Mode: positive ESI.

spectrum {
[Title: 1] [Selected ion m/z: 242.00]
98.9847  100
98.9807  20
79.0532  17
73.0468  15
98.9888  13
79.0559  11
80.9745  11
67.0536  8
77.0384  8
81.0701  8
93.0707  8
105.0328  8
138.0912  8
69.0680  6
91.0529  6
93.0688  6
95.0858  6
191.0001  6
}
Unassigned. RT = 3.1 min

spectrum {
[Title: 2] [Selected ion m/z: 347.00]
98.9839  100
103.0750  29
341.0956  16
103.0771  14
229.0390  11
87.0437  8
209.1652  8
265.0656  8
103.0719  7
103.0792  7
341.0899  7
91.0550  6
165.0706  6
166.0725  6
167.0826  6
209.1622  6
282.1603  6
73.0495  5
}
Small ions: 103.0750 C5H11O2+, 87.0437 C4H7O2+. RT = 7.8 min

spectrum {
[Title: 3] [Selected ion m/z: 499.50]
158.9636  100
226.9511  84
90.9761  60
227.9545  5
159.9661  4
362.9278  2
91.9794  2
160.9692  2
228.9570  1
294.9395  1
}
Reads as inorganic or metal-containing ion. RT = 1.3 min

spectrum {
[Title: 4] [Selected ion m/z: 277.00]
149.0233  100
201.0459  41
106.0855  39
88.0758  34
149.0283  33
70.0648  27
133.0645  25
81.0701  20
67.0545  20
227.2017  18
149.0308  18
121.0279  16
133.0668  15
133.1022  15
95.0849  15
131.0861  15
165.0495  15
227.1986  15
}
Small ions: 70.0648 C4H8N+, 67.0545 C5H7+. Possible markers: 70.0648 (proline immonium). RT = 13.6 min

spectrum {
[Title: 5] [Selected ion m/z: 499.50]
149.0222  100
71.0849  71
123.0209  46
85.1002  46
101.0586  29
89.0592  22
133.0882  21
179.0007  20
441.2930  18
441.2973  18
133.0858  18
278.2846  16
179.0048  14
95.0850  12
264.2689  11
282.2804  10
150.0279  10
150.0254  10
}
Small ions: 133.0858 C6H13O3+. Possible markers: 133.0858 (polyethylene glycol unit). RT = 13.4 min

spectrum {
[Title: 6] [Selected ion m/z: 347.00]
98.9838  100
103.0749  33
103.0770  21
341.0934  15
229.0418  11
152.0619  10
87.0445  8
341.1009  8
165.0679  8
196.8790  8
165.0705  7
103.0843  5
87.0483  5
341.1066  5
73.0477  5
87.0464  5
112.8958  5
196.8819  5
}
Small ions: 87.0445 C4H7O2+. RT = 11.5 min

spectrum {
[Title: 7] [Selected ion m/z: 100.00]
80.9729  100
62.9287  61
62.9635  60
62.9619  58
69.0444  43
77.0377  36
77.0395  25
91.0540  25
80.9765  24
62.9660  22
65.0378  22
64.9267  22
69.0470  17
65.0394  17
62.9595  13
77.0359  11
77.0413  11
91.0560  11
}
Unknown. RT = 13.4 min

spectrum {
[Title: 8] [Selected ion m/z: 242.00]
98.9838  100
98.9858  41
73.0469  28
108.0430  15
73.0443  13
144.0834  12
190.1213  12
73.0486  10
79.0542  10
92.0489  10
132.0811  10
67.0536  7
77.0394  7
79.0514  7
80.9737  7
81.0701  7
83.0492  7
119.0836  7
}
Unknown. RT = 2.1 min

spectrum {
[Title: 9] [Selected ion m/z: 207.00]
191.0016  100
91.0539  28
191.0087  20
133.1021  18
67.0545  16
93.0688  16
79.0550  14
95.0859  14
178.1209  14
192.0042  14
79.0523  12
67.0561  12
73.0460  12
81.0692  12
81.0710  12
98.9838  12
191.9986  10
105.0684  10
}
No annotation. RT = 13.6 min

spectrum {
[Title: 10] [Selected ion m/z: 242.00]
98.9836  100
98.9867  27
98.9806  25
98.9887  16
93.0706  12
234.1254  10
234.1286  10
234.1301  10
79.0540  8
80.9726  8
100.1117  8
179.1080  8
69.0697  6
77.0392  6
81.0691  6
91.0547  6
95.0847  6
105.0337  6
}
Unassigned. RT = 8.7 min

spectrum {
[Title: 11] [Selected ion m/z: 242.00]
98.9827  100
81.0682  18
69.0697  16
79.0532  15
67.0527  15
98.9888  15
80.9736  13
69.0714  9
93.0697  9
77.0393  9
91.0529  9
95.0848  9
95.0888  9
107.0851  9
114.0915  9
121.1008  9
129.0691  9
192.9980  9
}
No confident match or formula. RT = 11.0 min

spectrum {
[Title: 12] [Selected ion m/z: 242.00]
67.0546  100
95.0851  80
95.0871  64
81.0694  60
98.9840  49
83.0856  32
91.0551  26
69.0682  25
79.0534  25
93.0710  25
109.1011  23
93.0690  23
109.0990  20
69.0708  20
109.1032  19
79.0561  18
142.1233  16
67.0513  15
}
Not annotated. RT = 12.8 min

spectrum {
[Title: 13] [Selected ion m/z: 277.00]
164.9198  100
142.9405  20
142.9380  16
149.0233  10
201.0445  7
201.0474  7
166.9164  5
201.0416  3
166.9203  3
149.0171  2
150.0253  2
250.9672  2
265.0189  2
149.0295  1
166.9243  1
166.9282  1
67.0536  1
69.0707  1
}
Reads as inorganic or metal-containing ion. A better scan would help confirm this. RT = 1.4 min

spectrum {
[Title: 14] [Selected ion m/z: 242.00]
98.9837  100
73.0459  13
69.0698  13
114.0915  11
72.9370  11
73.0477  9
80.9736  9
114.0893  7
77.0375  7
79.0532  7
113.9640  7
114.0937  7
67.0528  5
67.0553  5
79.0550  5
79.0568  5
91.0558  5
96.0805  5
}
No annotation. RT = 1.7 min

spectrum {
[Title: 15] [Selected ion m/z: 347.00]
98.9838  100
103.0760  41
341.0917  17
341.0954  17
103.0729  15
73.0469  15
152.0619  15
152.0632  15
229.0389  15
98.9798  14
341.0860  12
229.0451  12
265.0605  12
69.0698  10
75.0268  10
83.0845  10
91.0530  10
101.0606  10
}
Small ions: 69.0698 C5H9+. RT = 13.0 min

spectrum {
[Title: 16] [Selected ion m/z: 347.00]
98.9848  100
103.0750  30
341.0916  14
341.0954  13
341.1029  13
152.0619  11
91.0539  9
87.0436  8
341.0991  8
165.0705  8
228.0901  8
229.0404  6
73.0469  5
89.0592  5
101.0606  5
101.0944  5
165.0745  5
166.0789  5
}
Small ions: 103.0750 C5H11O2+, 91.0539 C7H7+. RT = 12.0 min

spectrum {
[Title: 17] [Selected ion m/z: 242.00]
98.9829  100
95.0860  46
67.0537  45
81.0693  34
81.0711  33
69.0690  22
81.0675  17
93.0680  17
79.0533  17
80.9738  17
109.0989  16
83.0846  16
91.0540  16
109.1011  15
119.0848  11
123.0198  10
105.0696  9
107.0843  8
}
No annotation. RT = 13.4 min

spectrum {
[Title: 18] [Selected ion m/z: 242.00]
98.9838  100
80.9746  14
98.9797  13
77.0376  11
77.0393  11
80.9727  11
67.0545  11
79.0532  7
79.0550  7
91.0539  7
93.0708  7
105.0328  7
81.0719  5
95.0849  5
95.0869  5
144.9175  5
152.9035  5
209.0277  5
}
No annotation. RT = 0.2 min

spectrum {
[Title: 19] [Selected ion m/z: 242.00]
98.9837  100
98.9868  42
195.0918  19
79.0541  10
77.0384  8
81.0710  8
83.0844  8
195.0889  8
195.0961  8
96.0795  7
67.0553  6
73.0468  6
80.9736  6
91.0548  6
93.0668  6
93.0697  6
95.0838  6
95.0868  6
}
Unassigned. RT = 8.3 min

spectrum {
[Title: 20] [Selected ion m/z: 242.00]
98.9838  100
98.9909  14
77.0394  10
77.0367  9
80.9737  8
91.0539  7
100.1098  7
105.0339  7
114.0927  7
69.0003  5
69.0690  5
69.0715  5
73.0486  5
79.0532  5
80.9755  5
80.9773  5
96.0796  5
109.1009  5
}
Unknown. RT = 5.2 min

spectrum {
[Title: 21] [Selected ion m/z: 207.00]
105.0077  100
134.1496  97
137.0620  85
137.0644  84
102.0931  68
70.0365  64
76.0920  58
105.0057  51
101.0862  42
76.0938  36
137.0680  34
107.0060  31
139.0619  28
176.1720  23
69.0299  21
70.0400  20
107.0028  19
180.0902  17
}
Unassigned. RT = 10.3 min

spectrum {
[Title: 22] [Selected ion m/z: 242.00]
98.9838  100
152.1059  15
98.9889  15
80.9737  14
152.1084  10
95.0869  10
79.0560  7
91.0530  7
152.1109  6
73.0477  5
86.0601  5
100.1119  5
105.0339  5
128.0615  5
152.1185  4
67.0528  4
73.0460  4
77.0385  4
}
Unknown. RT = 6.1 min

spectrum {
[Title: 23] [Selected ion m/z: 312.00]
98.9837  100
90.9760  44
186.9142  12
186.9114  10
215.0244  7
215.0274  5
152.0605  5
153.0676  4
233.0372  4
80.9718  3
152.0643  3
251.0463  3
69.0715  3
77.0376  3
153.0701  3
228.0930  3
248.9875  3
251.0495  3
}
Reads as inorganic or metal-containing ion. A better scan would help confirm this. RT = 1.3 min

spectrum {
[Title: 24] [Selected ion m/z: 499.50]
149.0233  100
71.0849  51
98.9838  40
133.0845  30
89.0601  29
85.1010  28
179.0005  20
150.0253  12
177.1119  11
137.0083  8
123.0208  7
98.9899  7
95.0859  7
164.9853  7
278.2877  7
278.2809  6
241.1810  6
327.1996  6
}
Small ions: 95.0859 C7H11+, 89.0601 C4H9O2+, 85.1010 C6H13+. Possible markers: 89.0601 (polyethylene glycol unit). RT = 13.7 min

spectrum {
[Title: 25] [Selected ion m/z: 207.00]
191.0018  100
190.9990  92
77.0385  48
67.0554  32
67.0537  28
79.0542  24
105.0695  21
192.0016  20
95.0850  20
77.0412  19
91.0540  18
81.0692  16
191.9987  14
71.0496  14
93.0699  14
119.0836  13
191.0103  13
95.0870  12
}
No confident match or formula. RT = 12.8 min

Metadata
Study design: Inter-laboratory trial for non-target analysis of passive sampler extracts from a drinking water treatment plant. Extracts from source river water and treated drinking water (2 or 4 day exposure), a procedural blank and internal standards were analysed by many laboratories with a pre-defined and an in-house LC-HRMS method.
Run type: blank
Method: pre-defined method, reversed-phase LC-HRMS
Tags: Network
